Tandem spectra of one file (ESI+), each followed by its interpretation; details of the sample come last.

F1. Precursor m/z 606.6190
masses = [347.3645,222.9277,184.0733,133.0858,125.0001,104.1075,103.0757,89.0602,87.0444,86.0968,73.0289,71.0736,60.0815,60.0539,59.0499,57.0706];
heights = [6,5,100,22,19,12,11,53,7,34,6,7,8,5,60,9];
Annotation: Small ions: 104.1075 C5H14NO+, 89.0602 C4H9O2+, 87.0444 C4H7O2+, 86.0968 C5H12N+, 73.0289 C3H5O2+, 60.0815 C3H10N+, 59.0499 C3H7O+, 57.0706 C4H9+. Possible markers: 89.0602 (polyethylene glycol unit). RT = 6.9 min

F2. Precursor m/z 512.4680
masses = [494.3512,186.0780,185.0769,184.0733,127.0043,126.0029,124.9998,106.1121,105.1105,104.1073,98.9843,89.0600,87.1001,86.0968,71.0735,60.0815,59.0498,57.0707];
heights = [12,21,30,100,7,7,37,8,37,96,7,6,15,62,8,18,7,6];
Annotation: Small ions: 104.1073 C5H14NO+, 89.0600 C4H9O2+, 86.0968 C5H12N+, 60.0815 C3H10N+, 59.0498 C3H7O+, 57.0707 C4H9+. Possible markers: 104.1073 (choline). RT = 6.9 min

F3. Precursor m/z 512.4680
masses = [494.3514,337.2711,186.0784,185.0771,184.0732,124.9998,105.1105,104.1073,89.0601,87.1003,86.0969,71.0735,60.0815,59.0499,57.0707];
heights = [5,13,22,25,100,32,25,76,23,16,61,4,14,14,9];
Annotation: Small ions: 104.1073 C5H14NO+, 89.0601 C4H9O2+, 86.0969 C5H12N+, 60.0815 C3H10N+, 59.0499 C3H7O+, 57.0707 C4H9+. Possible markers: 104.1073 (choline), 89.0601 (polyethylene glycol unit). RT = 6.9 min

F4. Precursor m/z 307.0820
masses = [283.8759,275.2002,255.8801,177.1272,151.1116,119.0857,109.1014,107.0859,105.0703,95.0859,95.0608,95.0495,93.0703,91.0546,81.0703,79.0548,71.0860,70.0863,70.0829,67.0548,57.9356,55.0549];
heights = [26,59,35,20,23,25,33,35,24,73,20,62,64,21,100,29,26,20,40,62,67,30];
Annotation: Small ions: 119.0857 C9H11+, 109.1014 C8H13+, 107.0859 C8H11+, 105.0703 C8H9+, 95.0859 C7H11+, 95.0608 C5H7N2+, 93.0703 C7H9+, 91.0546 C7H7+, 81.0703 C6H9+, 79.0548 C6H7+, 71.0860 C5H11+, 67.0548 C5H7+, 55.0549 C4H7+. Possible markers: 91.0546 (benzyl or tropylium). RT = 6.9 min

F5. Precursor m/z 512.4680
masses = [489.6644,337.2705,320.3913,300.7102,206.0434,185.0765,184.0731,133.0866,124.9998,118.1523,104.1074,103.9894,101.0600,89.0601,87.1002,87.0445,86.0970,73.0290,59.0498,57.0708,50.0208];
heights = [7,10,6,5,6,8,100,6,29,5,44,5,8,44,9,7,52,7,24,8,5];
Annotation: Small ions: 104.1074 C5H14NO+, 89.0601 C4H9O2+, 87.0445 C4H7O2+, 86.0970 C5H12N+, 73.0290 C3H5O2+, 59.0498 C3H7O+, 57.0708 C4H9+. Possible markers: 104.1074 (choline), 89.0601 (polyethylene glycol unit). RT = 6.8 min

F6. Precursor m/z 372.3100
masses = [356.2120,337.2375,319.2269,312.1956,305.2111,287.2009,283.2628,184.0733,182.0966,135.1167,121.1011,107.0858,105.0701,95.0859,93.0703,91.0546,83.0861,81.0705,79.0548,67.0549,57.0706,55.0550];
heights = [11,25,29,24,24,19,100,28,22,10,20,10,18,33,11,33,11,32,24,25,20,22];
ion = ["","","","","","","C18H35O2+ (loss of C3H7NO2)","","","C10H15+","C9H13+","C8H11+","C8H9+","C7H11+","C7H9+","C7H7+","C6H11+","C6H9+","C6H7+","C5H7+","C4H9+","C4H7+"]
Annotation: Tentative composition C21H42NO4+. RT = 6.8 min

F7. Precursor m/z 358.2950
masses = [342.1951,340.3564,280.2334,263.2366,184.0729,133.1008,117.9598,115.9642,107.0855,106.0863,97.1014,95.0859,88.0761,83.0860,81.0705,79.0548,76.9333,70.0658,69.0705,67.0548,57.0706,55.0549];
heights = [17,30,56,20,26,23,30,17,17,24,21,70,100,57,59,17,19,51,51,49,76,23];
ion = ["","","","C18H31O+ (loss of C2H9NO3)","","C10H13+","","","C8H11+","","C7H13+","C7H11+","","C6H11+","C6H9+","C6H7+","","","C5H9+","C5H7+","C4H9+","C4H7+"]
Annotation: Tentative composition C20H40NO4+. RT = 6.8 min

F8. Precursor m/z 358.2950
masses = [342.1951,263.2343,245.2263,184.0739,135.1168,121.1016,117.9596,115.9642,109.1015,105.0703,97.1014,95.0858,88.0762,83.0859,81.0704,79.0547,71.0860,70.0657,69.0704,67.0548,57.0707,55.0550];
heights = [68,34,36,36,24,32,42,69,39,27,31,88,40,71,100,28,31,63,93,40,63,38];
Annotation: Tentative formulas, best first: C20H40NO4+ 0.49. Small ions: 121.1016 C9H13+, 109.1015 C8H13+, 105.0703 C8H9+, 97.1014 C7H13+, 95.0858 C7H11+, 88.0762 C4H10NO+, 83.0859 C6H11+, 81.0704 C6H9+, 79.0547 C6H7+, 71.0860 C5H11+, 70.0657 C4H8N+, 69.0704 C5H9+, 67.0548 C5H7+, 57.0707 C4H9+, 55.0550 C4H7+. Possible markers: 70.0657 (proline immonium). RT = 6.9 min

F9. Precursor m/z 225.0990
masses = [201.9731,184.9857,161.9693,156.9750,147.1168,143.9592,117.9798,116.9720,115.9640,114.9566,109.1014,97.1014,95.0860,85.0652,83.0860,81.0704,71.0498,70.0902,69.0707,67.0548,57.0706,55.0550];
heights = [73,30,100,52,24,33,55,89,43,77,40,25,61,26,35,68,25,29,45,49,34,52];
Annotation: Reads as inorganic or metal-containing ion. This scan alone may not settle the call. RT = 6.9 min

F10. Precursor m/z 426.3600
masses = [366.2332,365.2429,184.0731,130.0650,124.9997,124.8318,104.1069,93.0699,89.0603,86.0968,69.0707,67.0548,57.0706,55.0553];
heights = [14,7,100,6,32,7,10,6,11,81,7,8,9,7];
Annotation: Small ions: 104.1069 C5H14NO+, 93.0699 C7H9+, 89.0603 C4H9O2+, 86.0968 C5H12N+, 69.0707 C5H9+, 67.0548 C5H7+, 57.0706 C4H9+, 55.0553 C4H7+. RT = 6.9 min

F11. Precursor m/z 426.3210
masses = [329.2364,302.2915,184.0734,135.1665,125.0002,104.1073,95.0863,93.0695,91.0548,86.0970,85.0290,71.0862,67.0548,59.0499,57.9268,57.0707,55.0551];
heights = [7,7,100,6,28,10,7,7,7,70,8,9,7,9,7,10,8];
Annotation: Small ions: 104.1073 C5H14NO+, 95.0863 C7H11+, 91.0548 C7H7+, 86.0970 C5H12N+, 85.0290 C4H5O2+, 71.0862 C5H11+, 67.0548 C5H7+, 59.0499 C3H7O+, 57.0707 C4H9+, 55.0551 C4H7+. RT = 6.8 min

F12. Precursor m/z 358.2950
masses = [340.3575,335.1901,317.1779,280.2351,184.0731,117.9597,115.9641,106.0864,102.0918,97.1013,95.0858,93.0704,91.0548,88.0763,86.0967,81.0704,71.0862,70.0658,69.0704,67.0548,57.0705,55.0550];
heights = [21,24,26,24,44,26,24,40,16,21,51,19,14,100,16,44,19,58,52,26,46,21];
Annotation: Tentative formulas, best first: C20H40NO4+ 0.44. Small ions: 106.0864 C4H12NO2+, 97.1013 C7H13+, 95.0858 C7H11+, 93.0704 C7H9+, 91.0548 C7H7+, 88.0763 C4H10NO+, 86.0967 C5H12N+, 81.0704 C6H9+, 71.0862 C5H11+, 70.0658 C4H8N+, 69.0704 C5H9+, 67.0548 C5H7+, 57.0705 C4H9+, 55.0550 C4H7+. Possible markers: 70.0658 (proline immonium). RT = 6.8 min

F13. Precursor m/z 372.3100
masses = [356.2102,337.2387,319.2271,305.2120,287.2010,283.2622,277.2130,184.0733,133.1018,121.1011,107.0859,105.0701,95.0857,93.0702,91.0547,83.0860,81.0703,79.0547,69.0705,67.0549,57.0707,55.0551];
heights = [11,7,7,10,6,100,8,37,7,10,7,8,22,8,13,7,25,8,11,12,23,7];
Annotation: Small ions: 133.1018 C10H13+, 107.0859 C8H11+, 105.0701 C8H9+, 95.0857 C7H11+, 93.0702 C7H9+, 91.0547 C7H7+, 83.0860 C6H11+, 81.0703 C6H9+, 79.0547 C6H7+, 69.0705 C5H9+, 67.0549 C5H7+, 57.0707 C4H9+, 55.0551 C4H7+. RT = 6.9 min

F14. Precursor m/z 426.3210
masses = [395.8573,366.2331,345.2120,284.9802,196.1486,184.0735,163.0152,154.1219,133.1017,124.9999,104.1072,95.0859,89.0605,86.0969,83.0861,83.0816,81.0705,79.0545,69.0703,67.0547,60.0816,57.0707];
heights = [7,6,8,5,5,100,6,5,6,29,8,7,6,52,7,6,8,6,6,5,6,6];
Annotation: Small ions: 133.1017 C10H13+, 104.1072 C5H14NO+, 95.0859 C7H11+, 89.0605 C4H9O2+, 86.0969 C5H12N+, 83.0861 C6H11+, 81.0705 C6H9+, 79.0545 C6H7+, 69.0703 C5H9+, 67.0547 C5H7+, 60.0816 C3H10N+, 57.0707 C4H9+. RT = 6.9 min

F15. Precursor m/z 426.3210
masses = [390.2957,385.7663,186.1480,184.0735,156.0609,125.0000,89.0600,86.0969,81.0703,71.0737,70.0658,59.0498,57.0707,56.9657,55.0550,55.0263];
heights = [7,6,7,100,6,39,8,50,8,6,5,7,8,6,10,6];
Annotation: Small ions: 89.0600 C4H9O2+, 86.0969 C5H12N+, 81.0703 C6H9+, 59.0498 C3H7O+, 57.0707 C4H9+, 55.0550 C4H7+. RT = 6.8 min

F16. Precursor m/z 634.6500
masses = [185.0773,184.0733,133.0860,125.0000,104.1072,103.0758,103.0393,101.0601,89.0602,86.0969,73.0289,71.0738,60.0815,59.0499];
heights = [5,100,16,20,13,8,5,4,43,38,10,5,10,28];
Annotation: Small ions: 104.1072 C5H14NO+, 89.0602 C4H9O2+, 86.0969 C5H12N+, 73.0289 C3H5O2+, 60.0815 C3H10N+, 59.0499 C3H7O+. Possible markers: 89.0602 (polyethylene glycol unit). RT = 6.8 min

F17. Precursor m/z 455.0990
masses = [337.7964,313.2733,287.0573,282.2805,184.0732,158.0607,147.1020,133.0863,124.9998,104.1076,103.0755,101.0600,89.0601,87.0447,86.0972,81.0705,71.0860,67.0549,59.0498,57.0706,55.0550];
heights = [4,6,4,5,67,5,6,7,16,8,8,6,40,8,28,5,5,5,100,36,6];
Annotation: Small ions: 104.1076 C5H14NO+, 89.0601 C4H9O2+, 87.0447 C4H7O2+, 86.0972 C5H12N+, 81.0705 C6H9+, 71.0860 C5H11+, 59.0498 C3H7O+, 57.0706 C4H9+, 55.0550 C4H7+. Possible markers: 89.0601 (polyethylene glycol unit). RT = 6.9 min

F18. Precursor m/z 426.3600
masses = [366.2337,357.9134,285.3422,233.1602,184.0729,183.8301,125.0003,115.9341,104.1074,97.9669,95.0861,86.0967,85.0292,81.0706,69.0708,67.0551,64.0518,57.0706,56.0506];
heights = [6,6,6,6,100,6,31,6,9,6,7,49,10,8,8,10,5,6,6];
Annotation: Small ions: 104.1074 C5H14NO+, 95.0861 C7H11+, 86.0967 C5H12N+, 85.0292 C4H5O2+, 81.0706 C6H9+, 69.0708 C5H9+, 67.0551 C5H7+, 57.0706 C4H9+, 56.0506 C3H6N+. RT = 6.8 min

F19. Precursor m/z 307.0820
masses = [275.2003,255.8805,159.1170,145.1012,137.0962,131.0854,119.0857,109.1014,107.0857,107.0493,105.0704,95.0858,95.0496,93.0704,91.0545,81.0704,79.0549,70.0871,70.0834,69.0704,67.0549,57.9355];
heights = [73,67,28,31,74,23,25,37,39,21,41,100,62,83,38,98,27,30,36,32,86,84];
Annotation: Tentative formulas, best first: C15H15O7+ 0.23. Small ions: 119.0857 C9H11+, 109.1014 C8H13+, 107.0857 C8H11+, 105.0704 C8H9+, 95.0858 C7H11+, 93.0704 C7H9+, 91.0545 C7H7+, 81.0704 C6H9+, 79.0549 C6H7+, 69.0704 C5H9+, 67.0549 C5H7+. Possible markers: 91.0545 (benzyl or tropylium). RT = 6.8 min

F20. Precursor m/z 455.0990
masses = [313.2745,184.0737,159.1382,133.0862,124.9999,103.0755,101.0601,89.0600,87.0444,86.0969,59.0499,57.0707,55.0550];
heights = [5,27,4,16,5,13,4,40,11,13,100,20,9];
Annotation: Small ions: 89.0600 C4H9O2+, 87.0444 C4H7O2+, 86.0969 C5H12N+, 59.0499 C3H7O+, 57.0707 C4H9+, 55.0550 C4H7+. Possible markers: 89.0600 (polyethylene glycol unit). RT = 6.8 min

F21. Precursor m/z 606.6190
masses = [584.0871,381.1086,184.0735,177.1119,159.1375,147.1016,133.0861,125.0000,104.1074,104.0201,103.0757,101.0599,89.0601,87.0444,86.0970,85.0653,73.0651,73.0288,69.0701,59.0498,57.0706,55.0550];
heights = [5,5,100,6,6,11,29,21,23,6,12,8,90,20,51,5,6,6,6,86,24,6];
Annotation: Small ions: 104.1074 C5H14NO+, 89.0601 C4H9O2+, 87.0444 C4H7O2+, 86.0970 C5H12N+, 73.0288 C3H5O2+, 69.0701 C5H9+, 59.0498 C3H7O+, 57.0706 C4H9+, 55.0550 C4H7+. Possible markers: 104.1074 (choline), 89.0601 (polyethylene glycol unit). RT = 6.8 min

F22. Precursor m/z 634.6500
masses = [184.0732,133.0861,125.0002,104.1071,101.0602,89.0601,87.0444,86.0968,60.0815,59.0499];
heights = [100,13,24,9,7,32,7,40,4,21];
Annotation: Small ions: 104.1071 C5H14NO+, 89.0601 C4H9O2+, 87.0444 C4H7O2+, 86.0968 C5H12N+, 59.0499 C3H7O+. Possible markers: 89.0601 (polyethylene glycol unit). RT = 6.9 min

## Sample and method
Source: Papio
Acquired on: Q Exactive
Preparation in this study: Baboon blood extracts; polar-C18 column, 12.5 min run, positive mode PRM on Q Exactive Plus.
Material: blood
Method: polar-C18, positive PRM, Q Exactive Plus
Dataset: Massive UTEP BB Pos PRM 04192019
Repository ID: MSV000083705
